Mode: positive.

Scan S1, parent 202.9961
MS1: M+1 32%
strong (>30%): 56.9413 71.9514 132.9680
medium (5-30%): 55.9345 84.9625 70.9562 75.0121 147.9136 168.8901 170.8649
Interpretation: Likely inorganic or metal-containing ion. Estimated probability 0.80. Eluted at 23.5 min. CE 20.

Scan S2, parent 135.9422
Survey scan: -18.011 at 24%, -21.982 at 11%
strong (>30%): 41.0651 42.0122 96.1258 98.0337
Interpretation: Likely inorganic or metal-containing ion. A better scan would help confirm this. Estimated probability 0.77. Eluted at 23.5 min. CE 20.

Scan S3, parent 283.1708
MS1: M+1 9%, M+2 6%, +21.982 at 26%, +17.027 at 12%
strong (>30%): 45.0330 [C2H5O+] 57.0693 [C4H9+] 139.1106 [C9H15O+] 44.0119 116.9578 69.0663 43.0172 [C2H3O+] 81.0686 [C6H9+] 255.2092 41.0379 [C3H5+]
medium (5-30%): 46.0649 223.9790 46.0163 94.8725 103.9595 107.0462 136.0831 214.8048 216.8112
Interpretation: Likely formula C16H26O2S ([M+H]+, ion C16H27O2S+). A better scan would help confirm this. Estimated probability 0.74. Eluted at 23.5 min. CE 20.
Structure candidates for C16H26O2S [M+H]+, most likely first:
- 0.33 1-methylsulfonyl-4-nonylbenzene, CCCCCCCCCc1ccc(S(C)(=O)=O)cc1
- 0.67 other

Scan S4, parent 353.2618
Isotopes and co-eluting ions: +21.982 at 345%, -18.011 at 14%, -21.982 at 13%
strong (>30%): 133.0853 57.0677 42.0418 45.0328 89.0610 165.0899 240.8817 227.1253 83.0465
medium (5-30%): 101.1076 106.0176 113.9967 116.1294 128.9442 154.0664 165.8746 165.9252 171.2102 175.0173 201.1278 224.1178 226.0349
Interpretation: Fragments with one fitting formula: 171.2102 C12H27+, 101.1076 C5H13N2+, 89.0610 C4H9O2+, 57.0677 C4H9+, 45.0328 C2H5O+. Commonly read as 89.0610 (polyethylene glycol unit), though other structures fit. Eluted at 23.5 min. CE 20.

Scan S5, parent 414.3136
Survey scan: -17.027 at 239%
strong (>30%): 45.0331 [C2H5O+]
medium (5-30%): 330.8450 41.0377 [C3H5+] 121.0651 [C8H9O+] 165.0863 293.2313 [C15H33O5+] 95.0456 71.0838 [C5H11+]
weak (<5%): 81.0760 106.1245 117.9386 143.8587 149.8313 178.2257 183.8273 187.9825 243.0549 261.8104 279.3104 284.0957 294.6994 312.2038
Interpretation: Ion formula probably C23H44NO5+. This ion alone may not settle the call. Estimated probability 0.72. Eluted at 23.5 min. CE 20.

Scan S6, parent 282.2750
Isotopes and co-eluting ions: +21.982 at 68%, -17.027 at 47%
strong (>30%): 45.0319 [C2H5O+] 41.0369 [C3H5+]
medium (5-30%): 87.0422 86.9515 123.0781 [C8H11O+] 125.9579 178.0412 133.0994 [C10H13+] 112.1086 131.9310 247.2394 [C18H31+ (H2O + NH3 lost)]
weak (<5%): 52.0626 90.0010 128.0285 130.0872 165.0396 203.0986 204.1033 208.1900 262.9713 264.9120 279.8991
Interpretation: Ion formula probably C18H36NO+. A better scan would help confirm this. Estimated probability 0.90. Eluted at 23.5 min. CE 20.

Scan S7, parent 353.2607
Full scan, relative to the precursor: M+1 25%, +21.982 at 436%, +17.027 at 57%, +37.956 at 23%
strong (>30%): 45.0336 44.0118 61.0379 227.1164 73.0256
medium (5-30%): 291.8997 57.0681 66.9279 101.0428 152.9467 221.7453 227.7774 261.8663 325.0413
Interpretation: Ranked ion formulas (unconfirmed): C23H33N2O+ (score 0.11, explains 52%); C20H37N2OS+ (score 0.09, explains 47%). Fragments with one fitting formula: 57.0681 C4H9+, 45.0336 C2H5O+. Eluted at 23.5 min. CE 20.

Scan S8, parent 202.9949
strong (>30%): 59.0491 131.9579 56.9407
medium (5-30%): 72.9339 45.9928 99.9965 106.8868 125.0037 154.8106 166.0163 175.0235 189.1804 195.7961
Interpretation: Likely inorganic or metal-containing ion. A better scan would help confirm this. Estimated probability 0.78. Eluted at 23.5 min. CE 20.

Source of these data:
Source: Homo sapiens
Acquired on: Bruker TIMS tof MS
Preparation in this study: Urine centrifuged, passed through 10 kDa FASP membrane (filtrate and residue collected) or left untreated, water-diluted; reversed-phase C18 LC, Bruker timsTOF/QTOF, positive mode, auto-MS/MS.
Extract: untreated raw urine
Material: urine
This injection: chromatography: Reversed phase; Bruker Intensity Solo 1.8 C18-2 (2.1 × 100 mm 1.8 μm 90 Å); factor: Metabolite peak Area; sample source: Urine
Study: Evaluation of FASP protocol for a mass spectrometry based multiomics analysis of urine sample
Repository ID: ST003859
